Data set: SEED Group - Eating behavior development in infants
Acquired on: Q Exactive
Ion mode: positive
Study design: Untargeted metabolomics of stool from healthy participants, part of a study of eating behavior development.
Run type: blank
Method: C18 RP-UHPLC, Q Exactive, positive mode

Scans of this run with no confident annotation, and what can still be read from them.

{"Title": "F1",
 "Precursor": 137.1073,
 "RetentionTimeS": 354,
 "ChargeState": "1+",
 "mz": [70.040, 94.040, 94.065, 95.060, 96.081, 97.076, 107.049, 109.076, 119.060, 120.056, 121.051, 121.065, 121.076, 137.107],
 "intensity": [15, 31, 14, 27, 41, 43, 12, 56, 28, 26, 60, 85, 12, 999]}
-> The ion is C8H13N2+.

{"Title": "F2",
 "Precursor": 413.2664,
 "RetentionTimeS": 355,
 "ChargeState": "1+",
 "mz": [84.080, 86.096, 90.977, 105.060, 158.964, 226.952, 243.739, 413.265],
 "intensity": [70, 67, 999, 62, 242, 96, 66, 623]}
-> Ion formula probably C24H38NaO4+. This scan alone may not settle the call. Some main peaks are unassigned, so the spectrum may be mixed.

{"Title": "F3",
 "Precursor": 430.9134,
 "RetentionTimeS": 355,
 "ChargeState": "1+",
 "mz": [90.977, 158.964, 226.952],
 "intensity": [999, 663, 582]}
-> Reads as salt cluster ion (C6H6O12Na7+). (p = 0.84)

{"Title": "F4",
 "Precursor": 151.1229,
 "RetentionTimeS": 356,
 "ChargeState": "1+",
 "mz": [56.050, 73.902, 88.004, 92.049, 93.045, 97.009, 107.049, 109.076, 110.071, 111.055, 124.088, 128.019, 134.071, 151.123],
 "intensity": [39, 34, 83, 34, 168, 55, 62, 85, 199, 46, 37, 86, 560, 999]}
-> Neutral losses: C3H6 to 109.076. Fragments with one fitting formula: 109.076 C6H9N2+, 93.045 C5H5N2+, 92.049 C6H6N+, 56.050 C3H6N+.

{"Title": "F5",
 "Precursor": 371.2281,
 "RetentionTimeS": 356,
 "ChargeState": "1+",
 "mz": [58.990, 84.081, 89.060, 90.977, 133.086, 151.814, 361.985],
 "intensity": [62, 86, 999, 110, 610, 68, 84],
 "assignment": ["", "", "C4H9O2+", "", "C6H13O3+", "", ""]}
-> [M+H]+ of C16H34O9; best candidate, uncertain: Octaethylene glycol, OCCOCCOCCOCCOCCOCCOCCOCCO. (p = 0.52).
Ranked candidates for C16H34O9 [M+H]+: Octaethylene glycol, OCCOCCOCCOCCOCCOCCOCCOCCO, p=0.52 | something else, p=0.48

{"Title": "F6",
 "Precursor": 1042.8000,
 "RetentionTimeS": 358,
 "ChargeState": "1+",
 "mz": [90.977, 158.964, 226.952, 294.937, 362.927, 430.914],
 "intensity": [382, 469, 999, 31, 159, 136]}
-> Reads as salt cluster ion (C15H11O26F6Na14+). (p = 0.90)

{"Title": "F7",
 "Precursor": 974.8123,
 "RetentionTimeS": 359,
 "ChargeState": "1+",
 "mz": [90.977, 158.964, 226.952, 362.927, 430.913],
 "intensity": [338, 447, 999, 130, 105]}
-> Reads as salt cluster ion (C14H10O24F6Na13+). (p = 0.88)

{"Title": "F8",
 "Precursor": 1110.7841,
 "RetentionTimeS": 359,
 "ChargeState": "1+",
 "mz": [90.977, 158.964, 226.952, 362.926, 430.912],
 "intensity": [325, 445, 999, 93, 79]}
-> Reads as salt cluster ion (C16H12O28F6Na15+). (p = 0.89)
